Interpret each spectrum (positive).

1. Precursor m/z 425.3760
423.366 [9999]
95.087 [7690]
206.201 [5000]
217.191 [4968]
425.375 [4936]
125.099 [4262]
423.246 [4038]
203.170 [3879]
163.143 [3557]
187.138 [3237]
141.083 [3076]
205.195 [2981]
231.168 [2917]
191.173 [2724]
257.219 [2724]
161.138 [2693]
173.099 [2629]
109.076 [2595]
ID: Tentative composition C30H49O+. Some main peaks are unassigned, so the spectrum may be mixed. Retention 8.3 min.

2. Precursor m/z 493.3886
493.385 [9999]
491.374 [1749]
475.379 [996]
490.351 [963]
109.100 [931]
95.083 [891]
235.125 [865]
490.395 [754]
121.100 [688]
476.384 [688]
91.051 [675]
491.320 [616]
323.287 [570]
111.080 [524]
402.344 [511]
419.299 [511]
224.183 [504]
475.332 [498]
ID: Mass differences fit H2O to 475.379. Retention 8.3 min.

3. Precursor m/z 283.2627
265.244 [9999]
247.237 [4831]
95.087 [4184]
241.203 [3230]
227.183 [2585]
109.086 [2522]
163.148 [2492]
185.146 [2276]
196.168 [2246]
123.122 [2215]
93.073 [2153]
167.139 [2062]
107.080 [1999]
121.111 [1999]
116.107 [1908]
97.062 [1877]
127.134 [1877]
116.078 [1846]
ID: Composition C18H35O2+; not identified further. This scan alone may not settle the call. Some main peaks are unassigned, so the spectrum may be mixed. Retention 7.9 min.

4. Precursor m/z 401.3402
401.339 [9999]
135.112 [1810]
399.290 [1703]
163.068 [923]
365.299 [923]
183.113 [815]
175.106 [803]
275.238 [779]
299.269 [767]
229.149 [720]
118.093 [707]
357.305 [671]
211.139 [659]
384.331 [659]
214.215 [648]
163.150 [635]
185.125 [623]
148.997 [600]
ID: Tentative composition C27H45O2+. This scan alone may not settle the call. Retention 8.2 min.

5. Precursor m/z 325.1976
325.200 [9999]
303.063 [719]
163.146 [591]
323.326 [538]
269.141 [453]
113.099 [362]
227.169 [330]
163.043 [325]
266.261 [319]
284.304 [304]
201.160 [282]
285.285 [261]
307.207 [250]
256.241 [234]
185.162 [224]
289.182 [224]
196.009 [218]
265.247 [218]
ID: Mass differences fit C6H10O5 to 163.146. Retention 8.3 min.

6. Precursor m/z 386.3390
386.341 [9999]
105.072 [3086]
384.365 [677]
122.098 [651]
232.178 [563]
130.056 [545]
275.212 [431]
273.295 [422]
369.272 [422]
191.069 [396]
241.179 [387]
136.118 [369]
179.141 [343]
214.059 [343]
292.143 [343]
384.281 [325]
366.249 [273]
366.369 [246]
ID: Composition C26H44NO+; not identified further. This scan alone may not settle the call. Retention 8.3 min.

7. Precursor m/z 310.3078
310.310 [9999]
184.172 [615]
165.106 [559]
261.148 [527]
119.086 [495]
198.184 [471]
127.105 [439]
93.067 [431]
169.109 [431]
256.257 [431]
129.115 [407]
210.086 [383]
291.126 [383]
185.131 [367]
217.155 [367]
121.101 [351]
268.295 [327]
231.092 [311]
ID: Tentative composition C20H40NO+. This scan alone may not settle the call. Retention 8.0 min.

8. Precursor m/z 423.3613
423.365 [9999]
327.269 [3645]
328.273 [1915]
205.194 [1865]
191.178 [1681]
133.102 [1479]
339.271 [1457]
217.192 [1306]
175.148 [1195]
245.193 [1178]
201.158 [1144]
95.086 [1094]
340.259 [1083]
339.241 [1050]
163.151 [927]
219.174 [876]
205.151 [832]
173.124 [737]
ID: Tentative composition C30H47O+. Retention 8.4 min.
Annotated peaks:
95.086 = C7H11+
133.102 = C10H13+
175.148 = C13H19+
191.178 = C14H23+
205.194 = C15H25+
219.174 = C15H23O+
245.193 = C17H25O+
327.269 = C23H35O+ (loss of C7H12)
339.271 = C24H35O+ (loss of C6H12)
423.365 = C30H47O+ (precursor)

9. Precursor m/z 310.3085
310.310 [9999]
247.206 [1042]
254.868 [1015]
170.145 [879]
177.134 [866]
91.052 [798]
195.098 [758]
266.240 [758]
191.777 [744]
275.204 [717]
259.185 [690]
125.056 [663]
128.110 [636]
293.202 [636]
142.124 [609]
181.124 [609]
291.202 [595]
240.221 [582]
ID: Tentative composition C20H40NO+. This scan alone may not settle the call. Retention 8.1 min.

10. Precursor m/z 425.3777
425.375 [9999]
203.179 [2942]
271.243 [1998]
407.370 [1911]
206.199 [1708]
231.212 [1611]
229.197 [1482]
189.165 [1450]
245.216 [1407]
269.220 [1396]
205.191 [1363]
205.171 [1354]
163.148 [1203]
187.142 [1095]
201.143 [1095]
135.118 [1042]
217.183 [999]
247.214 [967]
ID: Tentative composition C30H49O+. Retention 8.2 min.

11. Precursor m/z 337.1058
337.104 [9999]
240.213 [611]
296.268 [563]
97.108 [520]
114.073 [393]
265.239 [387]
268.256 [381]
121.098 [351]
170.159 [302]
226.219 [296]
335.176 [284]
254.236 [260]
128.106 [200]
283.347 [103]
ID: Tentative composition C18H18NaO5+. Another ion of the same compound would help confirm this. Retention 8.2 min.

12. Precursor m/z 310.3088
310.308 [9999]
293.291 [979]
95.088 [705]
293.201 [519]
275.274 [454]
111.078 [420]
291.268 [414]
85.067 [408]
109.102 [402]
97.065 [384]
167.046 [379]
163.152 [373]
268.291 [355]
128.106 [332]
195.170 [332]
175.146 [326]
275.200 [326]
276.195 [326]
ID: Tentative composition C20H40NO+. This scan alone may not settle the call. Retention 7.9 min.

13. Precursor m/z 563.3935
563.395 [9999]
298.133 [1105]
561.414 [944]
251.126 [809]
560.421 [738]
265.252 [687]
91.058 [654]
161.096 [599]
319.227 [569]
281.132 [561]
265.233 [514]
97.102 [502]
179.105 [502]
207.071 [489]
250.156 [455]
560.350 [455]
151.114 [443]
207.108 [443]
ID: Low-mass fragments fit 97.102 C7H13+. Retention 7.9 min.

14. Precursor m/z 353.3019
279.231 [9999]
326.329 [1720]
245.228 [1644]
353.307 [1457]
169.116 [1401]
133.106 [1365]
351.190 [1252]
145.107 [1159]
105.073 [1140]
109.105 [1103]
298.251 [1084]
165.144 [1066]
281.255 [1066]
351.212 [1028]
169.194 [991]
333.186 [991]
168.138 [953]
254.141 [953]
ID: Tentative composition C22H41O3+. This scan alone may not settle the call. Some main peaks are unassigned, so the spectrum may be mixed. Retention 8.1 min.

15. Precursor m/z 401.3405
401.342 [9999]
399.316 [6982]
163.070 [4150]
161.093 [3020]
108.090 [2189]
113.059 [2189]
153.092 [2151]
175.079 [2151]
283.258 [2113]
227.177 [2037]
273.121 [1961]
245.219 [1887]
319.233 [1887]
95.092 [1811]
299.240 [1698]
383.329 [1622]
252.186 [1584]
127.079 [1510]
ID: Tentative composition C27H45O2+. Some main peaks are unassigned, so the spectrum may be mixed. Retention 8.2 min.

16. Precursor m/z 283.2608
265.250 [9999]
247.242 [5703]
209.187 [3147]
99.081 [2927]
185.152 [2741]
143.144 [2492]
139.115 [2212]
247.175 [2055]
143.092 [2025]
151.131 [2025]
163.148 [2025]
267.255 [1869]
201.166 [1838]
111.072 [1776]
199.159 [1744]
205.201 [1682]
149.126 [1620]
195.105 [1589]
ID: Tentative composition C18H35O2+. Retention 8.0 min.

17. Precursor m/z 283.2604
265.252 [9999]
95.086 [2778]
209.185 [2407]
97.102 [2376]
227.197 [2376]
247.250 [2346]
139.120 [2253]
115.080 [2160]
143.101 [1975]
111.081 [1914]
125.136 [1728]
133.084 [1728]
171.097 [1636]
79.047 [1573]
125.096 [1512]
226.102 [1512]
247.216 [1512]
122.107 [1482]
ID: Tentative composition C18H35O2+. Retention 8.0 min.

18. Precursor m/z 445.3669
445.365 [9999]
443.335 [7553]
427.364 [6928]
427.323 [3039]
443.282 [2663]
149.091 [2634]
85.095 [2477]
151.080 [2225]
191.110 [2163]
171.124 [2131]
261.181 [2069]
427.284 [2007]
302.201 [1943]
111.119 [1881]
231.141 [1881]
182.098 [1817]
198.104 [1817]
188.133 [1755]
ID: Tentative composition C29H49O3+. This scan alone may not settle the call. Some main peaks are unassigned, so the spectrum may be mixed. Retention 8.5 min.

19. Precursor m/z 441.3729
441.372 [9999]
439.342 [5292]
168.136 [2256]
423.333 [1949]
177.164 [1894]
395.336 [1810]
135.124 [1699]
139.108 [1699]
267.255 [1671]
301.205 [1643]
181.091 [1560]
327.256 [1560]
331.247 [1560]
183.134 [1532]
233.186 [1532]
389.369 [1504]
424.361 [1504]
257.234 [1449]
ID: Tentative composition C30H49O2+. This scan alone may not settle the call. Some main peaks are unassigned, so the spectrum may be mixed. Retention 8.2 min.

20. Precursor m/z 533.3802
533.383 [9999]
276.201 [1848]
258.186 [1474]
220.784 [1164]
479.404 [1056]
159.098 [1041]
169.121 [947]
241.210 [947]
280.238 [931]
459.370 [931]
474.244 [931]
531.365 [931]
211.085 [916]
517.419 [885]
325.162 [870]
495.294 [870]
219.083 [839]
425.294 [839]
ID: Tentative composition C30H54NaO6+. Another ion of the same compound would help confirm this. Retention 8.4 min.

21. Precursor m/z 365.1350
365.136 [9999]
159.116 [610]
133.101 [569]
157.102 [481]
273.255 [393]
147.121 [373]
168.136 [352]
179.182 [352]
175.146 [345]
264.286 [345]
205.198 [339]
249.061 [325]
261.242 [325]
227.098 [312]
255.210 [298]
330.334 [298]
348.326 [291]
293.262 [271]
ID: Composition C20H22NaO5+; not identified further. Another ion of the same compound would help confirm this. Retention 8.1 min.

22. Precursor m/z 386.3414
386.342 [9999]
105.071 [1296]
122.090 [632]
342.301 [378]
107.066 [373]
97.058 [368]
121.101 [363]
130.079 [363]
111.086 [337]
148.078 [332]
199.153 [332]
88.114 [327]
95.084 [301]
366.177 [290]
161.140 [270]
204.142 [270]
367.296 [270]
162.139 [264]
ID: Composition C26H44NO+; not identified further. This scan alone may not settle the call. Retention 8.2 min.

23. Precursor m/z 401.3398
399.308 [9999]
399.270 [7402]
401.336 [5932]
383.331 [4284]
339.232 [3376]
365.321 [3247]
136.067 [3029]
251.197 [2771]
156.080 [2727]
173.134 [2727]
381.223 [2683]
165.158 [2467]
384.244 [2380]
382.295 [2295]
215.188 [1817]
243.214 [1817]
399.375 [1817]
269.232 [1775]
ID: Mass differences fit H2O to 383.331, 2 H2O to 365.321. Retention 8.0 min.

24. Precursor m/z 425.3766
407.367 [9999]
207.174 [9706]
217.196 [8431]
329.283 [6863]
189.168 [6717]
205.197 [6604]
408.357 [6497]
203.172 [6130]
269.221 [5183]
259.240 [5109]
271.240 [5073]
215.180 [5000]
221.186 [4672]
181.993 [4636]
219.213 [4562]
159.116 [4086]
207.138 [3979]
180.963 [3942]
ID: Mass differences fit H2O to 407.367. Formula candidates: C30H49O+ (score 0.80, explains 57%); C25H49N2O3+ (score 0.19, explains 71%). Under C30H49O+: assigned ions: 407.367 C30H47+, 329.283 C23H37O+, 271.240 C20H31+, 259.240 C19H31+, 219.213 C16H27+, 217.196 C16H25+, 215.180 C16H23+, 207.174 C14H23O+, 205.197 C15H25+, 159.116 C12H15+. Retention 8.2 min.

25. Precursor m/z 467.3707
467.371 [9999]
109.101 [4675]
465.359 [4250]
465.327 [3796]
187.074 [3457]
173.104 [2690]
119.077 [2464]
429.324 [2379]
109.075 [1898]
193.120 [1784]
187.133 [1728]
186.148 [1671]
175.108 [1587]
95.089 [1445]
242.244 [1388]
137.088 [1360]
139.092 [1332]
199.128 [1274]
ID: Tentative composition C28H51O5+. Another ion of the same compound would help confirm this. Retention 8.2 min.

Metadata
Organism or sample type: Homo sapiens
MS platform: maXis
Method: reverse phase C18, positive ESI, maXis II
Extract: 80% methanol
Material: skin swab
Clinical group: deceased
Treatment: decomposition of donor body outdoors
Study: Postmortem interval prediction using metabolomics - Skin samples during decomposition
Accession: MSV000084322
